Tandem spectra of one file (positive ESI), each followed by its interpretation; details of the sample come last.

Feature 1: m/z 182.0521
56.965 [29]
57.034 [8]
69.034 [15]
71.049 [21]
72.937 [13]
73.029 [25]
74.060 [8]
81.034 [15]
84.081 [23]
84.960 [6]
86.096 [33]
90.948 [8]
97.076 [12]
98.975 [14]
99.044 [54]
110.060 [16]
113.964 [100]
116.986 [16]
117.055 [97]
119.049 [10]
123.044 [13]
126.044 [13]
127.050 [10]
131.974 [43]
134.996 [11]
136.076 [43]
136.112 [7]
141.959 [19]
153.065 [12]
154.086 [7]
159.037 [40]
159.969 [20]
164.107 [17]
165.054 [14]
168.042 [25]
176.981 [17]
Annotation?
Low-mass fragments fit 127.050 C5H7N2O2+, 117.055 C5H9O3+, 74.060 C3H8NO+, 73.029 C3H5O2+, 57.034 C3H5O+. Eluted at 0.5 min.

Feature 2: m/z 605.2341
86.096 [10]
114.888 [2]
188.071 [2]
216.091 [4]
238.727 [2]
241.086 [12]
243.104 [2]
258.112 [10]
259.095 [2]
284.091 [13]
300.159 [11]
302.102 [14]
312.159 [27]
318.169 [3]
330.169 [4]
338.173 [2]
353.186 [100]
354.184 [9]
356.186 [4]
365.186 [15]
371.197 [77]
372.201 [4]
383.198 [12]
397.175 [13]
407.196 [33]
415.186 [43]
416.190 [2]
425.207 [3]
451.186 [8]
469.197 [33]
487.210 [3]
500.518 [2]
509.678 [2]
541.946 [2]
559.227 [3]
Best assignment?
Tentative formulas, best first: C29H37N2O12+ 0.22. Low-mass fragments fit 86.096 C5H12N+. Eluted at 0.7 min.

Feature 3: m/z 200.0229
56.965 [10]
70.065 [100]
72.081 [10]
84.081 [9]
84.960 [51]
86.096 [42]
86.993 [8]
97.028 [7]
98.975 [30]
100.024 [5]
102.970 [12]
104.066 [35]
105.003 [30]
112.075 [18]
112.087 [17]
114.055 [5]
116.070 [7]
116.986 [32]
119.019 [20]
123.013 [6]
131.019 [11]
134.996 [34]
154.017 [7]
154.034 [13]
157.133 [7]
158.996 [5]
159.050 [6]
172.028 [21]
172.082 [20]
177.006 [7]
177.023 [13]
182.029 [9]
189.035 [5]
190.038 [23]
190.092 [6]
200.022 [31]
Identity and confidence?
Likely calcium adduct ion: CaC6H10NO4+. A better scan would help confirm this. Eluted at 0.3 min.

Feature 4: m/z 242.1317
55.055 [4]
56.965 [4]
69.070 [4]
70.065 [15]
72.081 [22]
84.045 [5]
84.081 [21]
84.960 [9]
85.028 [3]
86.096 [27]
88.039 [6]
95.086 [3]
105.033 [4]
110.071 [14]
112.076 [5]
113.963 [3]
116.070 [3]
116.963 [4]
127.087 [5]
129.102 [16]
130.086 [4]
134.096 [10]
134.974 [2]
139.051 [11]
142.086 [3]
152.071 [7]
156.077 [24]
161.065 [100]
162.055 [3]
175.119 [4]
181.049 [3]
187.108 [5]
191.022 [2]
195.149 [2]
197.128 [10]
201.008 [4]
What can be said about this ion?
Low-mass fragments fit 134.096 C9H12N+, 127.087 C6H11N2O+, 86.096 C5H12N+, 84.081 C5H10N+, 84.045 C4H6NO+, 72.081 C4H10N+, 70.065 C4H8N+. Often a marker: 86.096 (leucine or isoleucine immonium), 84.081 (lysine or pipecolate immonium); isomers are possible. Eluted at 1.0 min.

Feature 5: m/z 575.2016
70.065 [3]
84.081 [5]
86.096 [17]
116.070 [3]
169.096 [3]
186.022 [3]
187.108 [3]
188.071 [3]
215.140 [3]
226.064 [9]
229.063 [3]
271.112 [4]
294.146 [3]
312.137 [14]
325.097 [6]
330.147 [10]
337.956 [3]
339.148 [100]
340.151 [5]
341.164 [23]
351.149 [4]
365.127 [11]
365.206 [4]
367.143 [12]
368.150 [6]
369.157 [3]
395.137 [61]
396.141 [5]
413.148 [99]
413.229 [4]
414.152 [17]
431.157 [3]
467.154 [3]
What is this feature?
Losses from the precursor: C6H10O5 to 413.148, C6H12O6 to 395.137. Low-mass fragments fit 86.096 C5H12N+, 84.081 C5H10N+. Often a marker: 86.096 (leucine or isoleucine immonium); isomers are possible. Eluted at 0.7 min.

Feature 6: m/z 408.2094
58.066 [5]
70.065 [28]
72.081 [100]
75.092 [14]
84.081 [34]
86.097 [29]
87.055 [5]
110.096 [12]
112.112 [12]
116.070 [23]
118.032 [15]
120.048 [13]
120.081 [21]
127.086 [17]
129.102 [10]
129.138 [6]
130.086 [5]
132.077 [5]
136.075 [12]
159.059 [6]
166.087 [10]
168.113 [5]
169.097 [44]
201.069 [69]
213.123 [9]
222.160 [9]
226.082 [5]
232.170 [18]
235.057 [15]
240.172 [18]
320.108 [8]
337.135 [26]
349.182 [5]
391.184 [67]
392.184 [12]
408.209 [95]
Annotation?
Tentative formulas, best first: C18H31N3NaO6+ 0.28. Losses from the precursor: NH3 to 391.184. Low-mass fragments fit 129.138 C7H17N2+, 120.081 C8H10N+, 116.070 C5H10NO2+, 112.112 C7H14N+, 110.096 C7H12N+, 86.097 C5H12N+, 84.081 C5H10N+, 75.092 C3H11N2+, 72.081 C4H10N+, 70.065 C4H8N+. Often a marker: 120.081 (phenylalanine immonium), 86.097 (leucine or isoleucine immonium), 84.081 (lysine or pipecolate immonium); isomers are possible. Eluted at 1.0 min.

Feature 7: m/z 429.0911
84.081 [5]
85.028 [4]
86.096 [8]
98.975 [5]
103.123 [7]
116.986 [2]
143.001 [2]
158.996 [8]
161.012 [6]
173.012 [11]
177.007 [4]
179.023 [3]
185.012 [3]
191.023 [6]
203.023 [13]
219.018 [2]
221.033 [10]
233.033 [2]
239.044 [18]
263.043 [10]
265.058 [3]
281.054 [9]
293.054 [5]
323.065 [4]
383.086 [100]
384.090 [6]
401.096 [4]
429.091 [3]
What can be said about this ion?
Losses from the precursor: CH2O2 to 383.086. Low-mass fragments fit 103.123 C5H15N2+, 86.096 C5H12N+. Eluted at 0.3 min.

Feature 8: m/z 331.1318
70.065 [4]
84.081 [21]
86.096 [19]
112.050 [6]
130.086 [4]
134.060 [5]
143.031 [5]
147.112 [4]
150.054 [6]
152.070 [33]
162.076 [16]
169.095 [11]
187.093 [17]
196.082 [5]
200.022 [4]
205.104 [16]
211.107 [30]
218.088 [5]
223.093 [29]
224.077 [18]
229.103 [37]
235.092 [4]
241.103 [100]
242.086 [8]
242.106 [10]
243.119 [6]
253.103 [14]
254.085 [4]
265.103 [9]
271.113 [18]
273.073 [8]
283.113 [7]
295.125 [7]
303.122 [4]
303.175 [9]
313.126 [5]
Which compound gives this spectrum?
Low-mass fragments fit 86.096 C5H12N+, 84.081 C5H10N+. Often a marker: 86.096 (leucine or isoleucine immonium), 84.081 (lysine or pipecolate immonium); isomers are possible. Eluted at 0.3 min.

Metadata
Organism: Homo sapiens
Instrument: Q Exactive
Study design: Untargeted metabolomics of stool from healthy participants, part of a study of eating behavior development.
Method: C18 RP-UHPLC, Q Exactive, positive mode
Clinical group: healthy
Extract: ethanol-water (9:1)
Material: stool
Project: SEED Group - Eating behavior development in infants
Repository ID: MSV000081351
